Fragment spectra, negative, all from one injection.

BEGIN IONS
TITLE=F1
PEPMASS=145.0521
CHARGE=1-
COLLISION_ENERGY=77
47.843 25
70.043 22
99.334 26
118.042 100 C6H4N3-
END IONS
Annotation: Ion C7H5N4-, likely [M-H]- of C7H6N4; structure open. A better scan would help confirm this. Eluted at 0.0 min.

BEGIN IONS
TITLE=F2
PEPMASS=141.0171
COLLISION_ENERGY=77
47.783 2
59.014 100 C2H3O2-
71.472 2
106.618 3
127.373 2
END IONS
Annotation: Best ion formula, uncertain: C4H6NaO4-. This ion alone may not settle the call. Eluted at 0.0 min.

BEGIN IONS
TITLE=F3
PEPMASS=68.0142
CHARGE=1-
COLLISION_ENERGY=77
46.494 5
50.004 81 C3N-
56.878 6
59.903 7
68.014 100 C3H2NO- precursor
END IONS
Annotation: Ion C3H2NO-, likely [M-H]- of C3H3NO; structure open. A better scan would help confirm this. Eluted at 0.0 min.

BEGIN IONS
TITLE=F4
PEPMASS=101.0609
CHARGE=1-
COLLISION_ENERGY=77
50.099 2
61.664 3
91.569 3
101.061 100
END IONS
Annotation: Ion formula C5H9O2-; adduct and structure open. A better scan would help confirm this. Eluted at 0.0 min.

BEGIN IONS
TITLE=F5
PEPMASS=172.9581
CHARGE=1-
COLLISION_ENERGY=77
65.015 6
76.970 25 CHO2S-
132.057 8
146.036 4
146.073 4
154.948 100 C2H3O4S2-
END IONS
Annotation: Ion formula C2H5O5S2-; adduct and structure open. A better scan would help confirm this. Eluted at 0.1 min.

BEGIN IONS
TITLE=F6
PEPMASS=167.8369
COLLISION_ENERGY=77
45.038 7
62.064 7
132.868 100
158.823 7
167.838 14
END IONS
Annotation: Likely inorganic or metal-containing ion. Eluted at 0.1 min.

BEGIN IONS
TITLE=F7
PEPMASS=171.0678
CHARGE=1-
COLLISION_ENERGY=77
52.936 11
65.015 38 C3HN2-
89.015 19
105.046 22 C6H5N2-
129.046 20 C8H5N2-
144.057 46 C8H6N3-
156.116 11
171.068 100 C9H7N4- precursor
END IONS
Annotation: Ion C9H7N4-, likely [M-H]- of C9H8N4; structure open. A better scan would help confirm this. Eluted at 0.1 min.

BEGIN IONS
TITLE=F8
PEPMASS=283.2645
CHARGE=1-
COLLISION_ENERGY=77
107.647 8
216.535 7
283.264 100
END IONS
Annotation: Ion formula C18H35O2-; adduct and structure open. A better scan would help confirm this. Eluted at 0.1 min.

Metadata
Organism or sample type: Escherichia coli
MS platform: Thermo Orbitrap Exploris 240
Preparation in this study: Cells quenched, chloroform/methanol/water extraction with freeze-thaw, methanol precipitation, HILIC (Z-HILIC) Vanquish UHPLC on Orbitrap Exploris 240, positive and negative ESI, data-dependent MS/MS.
Material: bacterial cell pellet
Dose: 4x MIC
Time: 0 h
Strain: clinical isolate
Title: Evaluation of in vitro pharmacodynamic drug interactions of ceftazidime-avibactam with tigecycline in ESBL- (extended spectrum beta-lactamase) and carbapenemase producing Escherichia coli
